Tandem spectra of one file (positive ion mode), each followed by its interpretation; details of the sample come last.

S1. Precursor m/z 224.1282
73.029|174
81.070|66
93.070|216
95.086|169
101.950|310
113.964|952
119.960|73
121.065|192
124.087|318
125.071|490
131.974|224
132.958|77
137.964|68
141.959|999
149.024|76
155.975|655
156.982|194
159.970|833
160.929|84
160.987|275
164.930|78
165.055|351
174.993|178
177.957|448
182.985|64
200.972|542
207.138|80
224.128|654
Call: Best ion formula, uncertain: C12H18NO3+. The call may need more than this one scan. Some main peaks are unassigned, so the spectrum may be mixed. RT = 243 s

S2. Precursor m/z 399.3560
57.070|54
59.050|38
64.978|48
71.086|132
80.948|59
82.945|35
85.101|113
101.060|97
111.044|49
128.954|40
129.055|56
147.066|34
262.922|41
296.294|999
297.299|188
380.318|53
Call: [M+H]+ of C23H46N2O3; probably pendecamaine, CCCCCCCCCCCCCCCC(=O)NCCC[N+](C)(C)CC(=O)[O-] or a near isomer. RT = 243 s.
Peak formulas, by exact mass: m/z 296.294 C19H38NO+; m/z 129.055 C6H9O3+; m/z 111.044 C6H7O2+; m/z 101.060 C5H9O2+; m/z 85.101 C6H13+; m/z 71.086 C5H11+; m/z 57.070 C4H9+
Structure candidates for C23H46N2O3 [M+H]+, most likely first: pendecamaine, CCCCCCCCCCCCCCCC(=O)NCCC[N+](C)(C)CC(=O)[O-]: 0.81; none of these: 0.19

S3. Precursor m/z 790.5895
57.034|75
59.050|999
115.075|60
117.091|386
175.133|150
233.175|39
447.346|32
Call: Likely CC(O)COC(C)COC(C)COC(C)COC(C)COC(C)COC(C)COC(C)COC(C)COC(C)COC(C)COC(C)COC(C)CO (C39H80O14, [M+NH4]+). RT = 243 s.
Peak formulas, by exact mass: m/z 175.133 C9H19O3+; m/z 117.091 C6H13O2+; m/z 115.075 C6H11O2+; m/z 59.050 C3H7O+; m/z 57.034 C3H5O+
Structure candidates for C39H80O14 [M+NH4]+, most likely first: CC(O)COC(C)COC(C)COC(C)COC(C)COC(C)COC(C)COC(C)COC(C)COC(C)COC(C)COC(C)COC(C)CO: 0.77; none of these: 0.23

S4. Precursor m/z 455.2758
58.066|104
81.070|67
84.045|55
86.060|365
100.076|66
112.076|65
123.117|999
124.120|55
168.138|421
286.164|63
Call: Small ions: 123.117 C9H15+, 86.060 C4H8NO+, 84.045 C4H6NO+, 81.070 C6H9+, 58.066 C3H8N+. Formula candidates: C23H39N2O7+, score 0.22. RT = 244 s

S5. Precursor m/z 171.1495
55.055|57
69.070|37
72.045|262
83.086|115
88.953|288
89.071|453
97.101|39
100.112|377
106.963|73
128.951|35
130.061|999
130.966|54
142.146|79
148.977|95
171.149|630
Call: C9H19N2O+; most likely C9H18N2O as [M+H]+. No structure assigned. RT = 245 s

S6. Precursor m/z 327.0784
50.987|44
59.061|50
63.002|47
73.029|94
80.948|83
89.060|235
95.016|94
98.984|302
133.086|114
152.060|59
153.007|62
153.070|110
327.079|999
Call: Small ions: 89.060 C4H9O2+, 73.029 C3H5O2+, 59.061 C2H7N2+. RT = 248 s

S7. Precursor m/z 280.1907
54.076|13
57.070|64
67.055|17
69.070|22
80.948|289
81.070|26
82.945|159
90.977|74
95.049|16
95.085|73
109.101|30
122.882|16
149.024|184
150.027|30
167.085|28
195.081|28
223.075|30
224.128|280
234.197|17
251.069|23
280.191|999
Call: Best ion formula, uncertain: C16H26NO3+. RT = 248 s.
Peak formulas, by exact mass: m/z 280.191 C16H26NO3+ (precursor); m/z 224.128 C12H18NO3+ (loss of C4H8); m/z 167.085 C13H11+; m/z 149.024 C8H5O3+; m/z 109.101 C8H13+; m/z 95.085 C7H11+; m/z 95.049 C6H7O+; m/z 81.070 C6H9+; m/z 69.070 C5H9+; m/z 67.055 C5H7+; m/z 57.070 C4H9+

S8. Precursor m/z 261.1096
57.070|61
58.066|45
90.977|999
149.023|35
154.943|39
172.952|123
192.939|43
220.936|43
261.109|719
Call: The ion is C13H18NaO4+. Another ion of the same compound would help confirm this. Some main peaks are unassigned, so the spectrum may be mixed. RT = 249 s

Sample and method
Acquired on: Q Exactive
Method: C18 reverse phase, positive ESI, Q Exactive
Run type: blank
Repository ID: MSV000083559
